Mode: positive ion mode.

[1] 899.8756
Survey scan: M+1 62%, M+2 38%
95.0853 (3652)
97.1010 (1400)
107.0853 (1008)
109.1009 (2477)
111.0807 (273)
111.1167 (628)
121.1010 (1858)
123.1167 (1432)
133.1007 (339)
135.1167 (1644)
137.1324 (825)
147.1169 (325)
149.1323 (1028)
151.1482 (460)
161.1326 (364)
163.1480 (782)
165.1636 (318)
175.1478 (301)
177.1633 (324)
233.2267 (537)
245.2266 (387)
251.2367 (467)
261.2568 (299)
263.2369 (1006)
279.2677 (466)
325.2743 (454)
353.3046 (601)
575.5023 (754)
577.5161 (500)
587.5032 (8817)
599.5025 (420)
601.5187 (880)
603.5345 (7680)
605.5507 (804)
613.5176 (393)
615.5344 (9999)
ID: Small ions: 163.1480 C12H19+, 149.1323 C11H17+, 137.1324 C10H17+, 135.1167 C10H15+, 123.1167 C9H15+, 121.1010 C9H13+, 111.1167 C8H15+, 109.1009 C8H13+, 107.0853 C8H11+, 97.1010 C7H13+, 95.0853 C7H11+. Eluted at 1263 s. Collision energy 30.

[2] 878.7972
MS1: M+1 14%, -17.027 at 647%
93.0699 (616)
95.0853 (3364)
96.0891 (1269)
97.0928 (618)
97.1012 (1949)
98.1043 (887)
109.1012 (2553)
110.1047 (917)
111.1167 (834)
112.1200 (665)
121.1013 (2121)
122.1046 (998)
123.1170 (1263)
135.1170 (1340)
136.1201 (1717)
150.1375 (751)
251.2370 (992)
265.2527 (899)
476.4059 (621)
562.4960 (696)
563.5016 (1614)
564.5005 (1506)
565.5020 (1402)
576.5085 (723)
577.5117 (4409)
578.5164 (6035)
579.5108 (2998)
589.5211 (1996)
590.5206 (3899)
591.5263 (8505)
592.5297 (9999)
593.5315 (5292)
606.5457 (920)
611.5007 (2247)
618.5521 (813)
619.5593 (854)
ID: Small ions: 135.1170 C10H15+, 123.1170 C9H15+, 121.1013 C9H13+, 111.1167 C8H15+, 109.1012 C8H13+, 97.1012 C7H13+, 95.0853 C7H11+, 93.0699 C7H9+. Eluted at 1263 s. Collision energy 30.

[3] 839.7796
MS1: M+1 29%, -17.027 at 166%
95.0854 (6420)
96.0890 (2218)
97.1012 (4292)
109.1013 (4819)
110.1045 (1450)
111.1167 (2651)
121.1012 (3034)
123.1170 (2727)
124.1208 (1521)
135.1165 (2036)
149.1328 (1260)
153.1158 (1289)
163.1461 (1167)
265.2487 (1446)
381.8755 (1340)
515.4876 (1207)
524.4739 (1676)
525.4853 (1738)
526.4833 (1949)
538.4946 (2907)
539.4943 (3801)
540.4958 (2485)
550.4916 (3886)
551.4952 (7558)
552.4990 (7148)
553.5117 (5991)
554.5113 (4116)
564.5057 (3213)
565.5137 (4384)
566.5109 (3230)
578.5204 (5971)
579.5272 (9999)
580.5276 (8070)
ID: Composition C51H103N2O6+; not identified further. This ion alone may not settle the call. Eluted at 1263 s. Collision energy 30.

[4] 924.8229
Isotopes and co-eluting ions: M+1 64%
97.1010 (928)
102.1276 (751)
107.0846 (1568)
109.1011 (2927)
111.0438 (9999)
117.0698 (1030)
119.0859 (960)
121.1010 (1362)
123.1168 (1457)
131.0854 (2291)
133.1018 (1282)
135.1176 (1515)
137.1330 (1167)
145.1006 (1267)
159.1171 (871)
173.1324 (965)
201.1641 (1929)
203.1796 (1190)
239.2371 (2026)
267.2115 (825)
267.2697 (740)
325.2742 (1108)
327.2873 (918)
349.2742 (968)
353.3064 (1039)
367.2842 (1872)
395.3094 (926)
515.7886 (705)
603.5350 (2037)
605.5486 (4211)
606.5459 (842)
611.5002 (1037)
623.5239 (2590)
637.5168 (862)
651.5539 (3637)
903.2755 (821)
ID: Small ions: 173.1324 C13H17+, 145.1006 C11H13+, 131.0854 C10H11+, 123.1168 C9H15+, 121.1010 C9H13+, 117.0698 C9H9+, 111.0438 C6H7O2+, 109.1011 C8H13+, 102.1276 C6H16N+, 97.1010 C7H13+. Eluted at 1263 s. Collision energy 30.

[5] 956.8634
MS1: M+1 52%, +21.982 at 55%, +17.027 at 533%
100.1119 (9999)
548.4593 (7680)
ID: Ion formula probably C61H114NO6+. This scan alone may not settle the call. Eluted at 1263 s. Collision energy 30.

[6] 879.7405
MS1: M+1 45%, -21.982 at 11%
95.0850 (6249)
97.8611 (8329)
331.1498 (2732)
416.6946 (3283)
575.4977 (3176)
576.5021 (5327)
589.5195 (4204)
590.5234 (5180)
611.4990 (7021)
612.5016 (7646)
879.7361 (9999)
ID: Ion formula probably C55H100NaO6+. This scan alone may not settle the call. Eluted at 1263 s. Collision energy 30.

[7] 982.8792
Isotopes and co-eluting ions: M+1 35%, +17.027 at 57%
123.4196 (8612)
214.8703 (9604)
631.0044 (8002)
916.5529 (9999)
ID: Ion formula probably C63H116NO6+. Much of the strong signal is not assigned to this ion. Eluted at 1263 s. Collision energy 30.

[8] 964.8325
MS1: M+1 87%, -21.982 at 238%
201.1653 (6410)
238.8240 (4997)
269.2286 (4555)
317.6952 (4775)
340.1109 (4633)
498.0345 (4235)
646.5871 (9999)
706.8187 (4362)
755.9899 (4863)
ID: Ion formula probably C62H110NO6+. Eluted at 1263 s. Collision energy 30.

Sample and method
Source: Caenorhabditis elegans
Mass spectrometer: Thermo Orbitrap ID-X Tribrid
Genotype: osm-8(dr170) mutant
Time: day 1 adult
Material: whole worms (day 1 adults)
Medium: NGM plates with OP50, 51 mM NaCl
Method: positive mode lipidomics, C18
This injection: sample source: C.Elegans tissue
Project: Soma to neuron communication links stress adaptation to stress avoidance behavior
